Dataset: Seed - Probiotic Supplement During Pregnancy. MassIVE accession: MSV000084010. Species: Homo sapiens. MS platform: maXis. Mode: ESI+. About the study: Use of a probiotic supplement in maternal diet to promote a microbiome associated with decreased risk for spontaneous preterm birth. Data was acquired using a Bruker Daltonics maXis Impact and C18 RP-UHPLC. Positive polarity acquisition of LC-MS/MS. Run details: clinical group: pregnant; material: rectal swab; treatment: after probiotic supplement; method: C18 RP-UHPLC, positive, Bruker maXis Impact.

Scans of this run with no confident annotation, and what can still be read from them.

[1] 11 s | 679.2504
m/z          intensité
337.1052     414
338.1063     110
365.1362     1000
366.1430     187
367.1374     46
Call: Formula candidates: C29H43O18+ (score 0.10, explains 100%); C40H39O10+ (score 0.09, explains 100%).

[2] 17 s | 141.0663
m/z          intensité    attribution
81.0453      1000         C4H5N2+ (piece *Cc1c[nH]cn1)
82.0486      71
93.0448      60           C5H5N2+ (loss of CH4O2)
95.0607      542          C5H7N2+ (loss of CH2O2)
123.0555     191          C6H7N2O+ (loss of H2O)
Call: Likely imidazole propionate, O=C(O)CCc1c[nH]cn1 (C6H8N2O2, [M+H]+). Class: Azoles.
Possible structures for C6H8N2O2 [M+H]+ (probability): imidazole propionate, O=C(O)CCc1c[nH]cn1: 0.71; other: 0.29

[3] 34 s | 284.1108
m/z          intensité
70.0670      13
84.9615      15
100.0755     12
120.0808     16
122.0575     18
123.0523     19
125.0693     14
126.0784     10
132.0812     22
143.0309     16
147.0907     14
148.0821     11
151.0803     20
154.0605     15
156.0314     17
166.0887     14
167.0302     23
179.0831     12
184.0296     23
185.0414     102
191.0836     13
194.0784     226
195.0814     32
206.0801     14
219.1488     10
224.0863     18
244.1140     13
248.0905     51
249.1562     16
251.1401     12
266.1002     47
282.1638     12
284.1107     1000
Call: Mass differences fit H2O to 266.1002, 2 H2O to 248.0905. By mass alone: 70.0670 C4H8N+.

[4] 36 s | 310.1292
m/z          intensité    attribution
84.0816      167          C5H10N+
91.0551      117          C7H7+
97.0293      190          C5H5O2+
100.0761     108          C5H10NO+
101.0602     1000         C5H9O2+
105.0707     140          C8H9+
108.0806     94           C7H10N+
112.0399     140          C5H6NO2+ (loss of C10H14O4)
112.0761     363          C6H10NO+ (loss of C9H10O5)
120.0809     424          C8H10N+ (loss of C7H10O6)
121.0835     123
129.0918     870          C7H13O2+ (loss of C8H7NO4)
130.0638     114          C9H8N+ (loss of C6H12O6)
132.0813     569          C9H10N+ (loss of C6H10O6)
136.0762     186          C8H10NO+ (loss of C7H10O5)
140.0716     102          C7H10NO2+ (loss of C8H10O4)
142.0870     174          C7H12NO2+ (loss of C8H8O4)
148.0747     121          C9H10NO+ (loss of C6H10O5)
148.1129     150          C10H14N+ (loss of C5H6O6)
149.0952     126          C10H13O+ (loss of C5H7NO5)
158.1172     228          C8H16NO2+ (loss of C7H4O4)
162.0922     154          C10H12NO+ (loss of C5H8O5)
166.1229     292          C10H16NO+ (loss of C5H4O5)
178.0865     174          C10H12NO2+ (loss of C5H8O4)
208.0975     145          C11H14NO3+ (loss of C4H6O3)
208.1351     132          C12H18NO2+ (loss of C3H2O4)
224.1298     291          C12H18NO3+ (loss of C3H2O3)
246.1122     161          C14H16NO3+ (loss of CH2O2 + H2O)
254.1409     163          C13H20NO4+ (loss of C2O2)
264.1241     663          C14H18NO4+ (loss of CH2O2)
272.1493     581
273.1513     101
290.1599     640
291.1624     108
292.1179     240          C15H18NO5+ (loss of H2O)
295.1647     113
Call: Likely formula C15H19NO6 ([M+H]+, ion C15H20NO6+).

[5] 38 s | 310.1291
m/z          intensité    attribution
83.0511      131          C5H7O+
84.0819      132          C5H10N+
97.0292      127          C5H5O2+
100.0762     129          C5H10NO+
101.0600     797          C5H9O2+
112.0403     126          C5H6NO2+ (loss of C10H14O4)
112.0759     245          C6H10NO+ (loss of C9H10O5)
120.0815     204          C8H10N+ (loss of C7H10O6)
129.0917     1000         C7H13O2+ (loss of C8H7NO4)
130.0634     166
130.0947     151
132.0805     320          C9H10N+ (loss of C6H10O6)
136.0769     141          C8H10NO+ (loss of C7H10O5)
142.0868     228          C7H12NO2+ (loss of C8H8O4)
143.0595     111
148.1137     183          C10H14N+ (loss of C5H6O6)
149.0960     172          C10H13O+ (loss of C5H7NO5)
150.0925     141          C9H12NO+ (loss of C6H8O5)
158.1204     144
164.0720     112          C9H10NO2+ (loss of C6H10O4)
166.1239     352          C10H16NO+ (loss of C5H4O5)
178.0857     149          C10H12NO2+ (loss of C5H8O4)
186.0919     119          C12H12NO+ (loss of C3H8O5)
208.0978     122          C11H14NO3+ (loss of C4H6O3)
208.1347     208          C12H18NO2+ (loss of C3H2O4)
224.1289     624          C12H18NO3+ (loss of C3H2O3)
225.1310     119
226.1074     127          C11H16NO4+ (loss of C4H4O2)
246.1122     131          C14H16NO3+ (loss of CH2O2 + H2O)
250.1450     247
254.1398     156          C13H20NO4+ (loss of C2O2)
264.1256     381          C14H18NO4+ (loss of CH2O2)
272.1490     648
290.1609     759
291.1659     110
292.1194     123          C15H18NO5+ (loss of H2O)
Call: Likely formula C15H19NO6 ([M+H]+, ion C15H20NO6+).

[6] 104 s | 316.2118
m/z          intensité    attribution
85.0661      56           C5H9O+
99.0452      123          C5H7O2+
102.0907     131          C5H12NO+
105.0336     298          C7H5O+
115.0386     181          C5H7O3+
123.1170     64           C9H15+ (loss of C7H15NO5)
144.0680     63
149.0596     567          C9H9O2+ (loss of C7H21NO3)
150.0626     110
159.0653     524          C7H11O4+ (loss of C9H19NO)
176.0929     196          C7H14NO4+ (loss of C9H16O)
216.1237     1000         C10H18NO4+ (loss of C6H12O)
217.1268     117
316.2120     195          C16H30NO5+ (precursor)
Call: Tentatively COC(=O)CCC(=O)OCCN1C(C)(C)CC(O)CC1(C)C or a related isomer (C16H29NO5, [M+H]+).
Possible structures for C16H29NO5 [M+H]+ (probability): COC(=O)CCC(=O)OCCN1C(C)(C)CC(O)CC1(C)C: 0.41; C=C(CC(=O)OC)OOCCN1C(C)(C)CC(O)CC1(C)C: 0.07; COC(=O)CCC(=O)OCCN1C(C)(C)CCC(O)C1(C)C: 0.05; other: 0.47

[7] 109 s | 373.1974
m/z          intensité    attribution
165.1390     75           C10H17N2+
193.1347     651          C11H17N2O+ (loss of C6H12O6)
194.1388     96
211.1444     1000         C11H19N2O2+ (loss of C6H10O5)
212.1493     121
Call: Tentative composition C17H29N2O7+.

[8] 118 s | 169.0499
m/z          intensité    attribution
68.9981      125          C3HO2+ (loss of C5H8O2)
84.9603      43
111.0084     1000         C5H3O3+ (loss of C3H6O)
126.0317     251
141.0548     357          C7H9O3+ (loss of CO)
Call: [M+H]+ of C8H8O4; best candidate, uncertain: 2,6-Dimethoxyquinone, COC1=CC(=O)C=C(OC)C1=O. Class: Organooxygen compounds.
Possible structures for C8H8O4 [M+H]+ (probability): 2,6-Dimethoxyquinone, COC1=CC(=O)C=C(OC)C1=O: 0.60; 2,5-Dimethoxy-1,4-benzoquinone, COC1=CC(=O)C(OC)=CC1=O: 0.14; 4,5-dimethoxycyclohexa-3,5-diene-1,2-dione, COC1=CC(=O)C(=O)C=C1OC: 0.05; 3,5-dimethoxycyclohexa-3,5-diene-1,2-dione, COC1=CC(=O)C(=O)C(OC)=C1: 0.04; other: 0.17

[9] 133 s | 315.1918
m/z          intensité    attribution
105.0342     466          C7H5O+
149.0603     1000         C9H9O2+ (loss of C6H18N2O3)
150.0631     64
177.1394     93           C11H17N2+ (loss of C4H10O5)
191.1543     219          C12H19N2+ (loss of C3H8O5)
192.1598     73
219.1495     403          C13H19N2O+ (loss of C2H8O4)
220.1511     41
223.1459     55           C12H19N2O2+ (loss of C3H8O3)
233.1646     144          C14H21N2O+ (loss of CH6O4)
235.1428     49           C13H19N2O2+ (loss of C2H8O3)
237.1591     362          C13H21N2O2+ (loss of C2H6O3)
238.1618     40
243.1506     43           C15H19N2O+ (loss of H8O4)
249.1616     104          C14H21N2O2+ (loss of CH6O3)
251.1754     52           C14H23N2O2+ (loss of CH2O2 + H2O)
261.1593     286          C15H21N2O2+ (loss of 3 H2O)
262.1627     43
267.1698     41           C14H23N2O3+ (loss of CH4O2)
279.1707     293          C15H23N2O3+ (loss of 2 H2O)
280.1753     44
297.1828     292          C15H25N2O4+ (loss of H2O)
298.1849     60
315.1915     592          C15H27N2O5+ (precursor)
Call: Likely formula C15H26N2O5 ([M+H]+, ion C15H27N2O5+). A better scan would help confirm this.

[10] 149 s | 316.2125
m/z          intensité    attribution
81.0706      89           C6H9+
84.0814      76           C5H10N+
102.0916     1000         C5H12NO+
103.0964     51
105.0342     349          C7H5O+
115.0386     95           C5H7O3+
123.1166     313          C9H15+ (loss of C7H15NO5)
128.1078     90           C7H14NO+ (loss of C9H16O4)
149.0603     655          C9H9O2+ (loss of C7H21NO3)
150.0629     85
184.1711     43           C11H22NO+ (loss of C5H8O4)
316.2113     130          C16H30NO5+ (precursor)
Call: Likely formula C16H29NO5 ([M+H]+, ion C16H30NO5+). Class: Fatty Acyls.
Possible structures for C16H29NO5 [M+H]+ (probability): COC(=O)CCC(=O)OCCN1C(C)(C)CC(O)CC1(C)C: 0.21; COC(=O)CCC(=O)OC1CC(C)(C)N(CCO)C(C)(C)C1 (in silico): 0.06; other: 0.73

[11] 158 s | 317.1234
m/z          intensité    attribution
98.9760      41
105.0340     586          C7H5O+
106.0359     43
123.0455     58           C7H7O2+ (loss of C7H14O6)
149.0601     1000         C9H9O2+ (loss of C5H12O6)
150.0623     78
151.0397     137          C8H7O3+ (loss of C6H14O5)
153.0551     61           C8H9O3+ (loss of C6H12O5)
167.0712     149          C9H11O3+ (loss of C5H10O5)
170.0564     69
178.0615     114
179.0346     106
179.0672     45
181.0882     42           C10H13O3+ (loss of C4H8O5)
182.0576     314
191.0706     44           C11H11O3+ (loss of C3H10O5)
194.0563     231
195.0629     53
197.0815     285          C10H13O4+ (loss of C4H8O4)
204.0804     66
205.0482     84           C11H9O4+ (loss of C3H12O4)
209.0810     104          C11H13O4+ (loss of C3H8O4)
251.0907     43           C13H15O5+ (loss of CH6O3)
251.1265     41
263.0884     63
Call: Likely formula C14H20O8 ([M+H]+, ion C14H21O8+). A better scan would help confirm this.

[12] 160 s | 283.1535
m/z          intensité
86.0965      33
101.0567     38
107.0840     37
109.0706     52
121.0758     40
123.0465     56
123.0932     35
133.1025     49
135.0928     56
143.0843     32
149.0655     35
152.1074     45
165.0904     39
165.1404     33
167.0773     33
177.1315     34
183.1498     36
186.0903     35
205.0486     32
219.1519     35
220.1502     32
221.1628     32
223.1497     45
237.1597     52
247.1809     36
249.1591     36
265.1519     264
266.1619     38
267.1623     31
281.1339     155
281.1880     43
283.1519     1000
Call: By mass alone: 165.1404 C10H17N2+, 123.0932 C7H11N2+, 86.0965 C5H12N+.

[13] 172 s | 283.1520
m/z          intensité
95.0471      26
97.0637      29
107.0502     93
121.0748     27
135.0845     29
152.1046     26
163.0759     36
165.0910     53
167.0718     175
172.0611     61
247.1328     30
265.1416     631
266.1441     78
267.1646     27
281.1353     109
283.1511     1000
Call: Mass differences fit H2O to 265.1416.

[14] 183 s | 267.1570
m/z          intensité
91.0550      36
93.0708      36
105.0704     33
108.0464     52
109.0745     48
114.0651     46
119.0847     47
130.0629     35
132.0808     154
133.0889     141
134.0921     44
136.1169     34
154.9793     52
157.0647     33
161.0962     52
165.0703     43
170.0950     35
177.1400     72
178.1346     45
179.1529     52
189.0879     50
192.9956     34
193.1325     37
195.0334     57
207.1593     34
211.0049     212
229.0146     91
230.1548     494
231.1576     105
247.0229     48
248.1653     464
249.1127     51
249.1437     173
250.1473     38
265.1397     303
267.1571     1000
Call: Tentative composition C13H24NaO4+. A better scan would help confirm this.

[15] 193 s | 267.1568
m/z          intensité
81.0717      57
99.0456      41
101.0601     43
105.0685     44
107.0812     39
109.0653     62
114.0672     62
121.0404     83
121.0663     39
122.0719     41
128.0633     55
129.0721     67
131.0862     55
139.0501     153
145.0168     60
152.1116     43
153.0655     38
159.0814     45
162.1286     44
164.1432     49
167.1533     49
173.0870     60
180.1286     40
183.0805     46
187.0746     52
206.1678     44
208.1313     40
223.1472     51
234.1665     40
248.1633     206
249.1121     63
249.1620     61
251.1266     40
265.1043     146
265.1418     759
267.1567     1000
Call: Tentative composition C15H23O4+. A better scan would help confirm this.

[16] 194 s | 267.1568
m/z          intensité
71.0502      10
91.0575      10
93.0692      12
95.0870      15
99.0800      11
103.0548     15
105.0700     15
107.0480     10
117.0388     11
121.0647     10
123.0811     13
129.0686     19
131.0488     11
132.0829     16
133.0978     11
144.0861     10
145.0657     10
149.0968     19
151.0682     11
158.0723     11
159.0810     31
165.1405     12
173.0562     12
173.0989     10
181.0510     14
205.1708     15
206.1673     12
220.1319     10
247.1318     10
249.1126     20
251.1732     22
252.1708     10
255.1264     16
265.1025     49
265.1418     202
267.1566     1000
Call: Tentative composition C15H23O4+. A better scan would help confirm this.
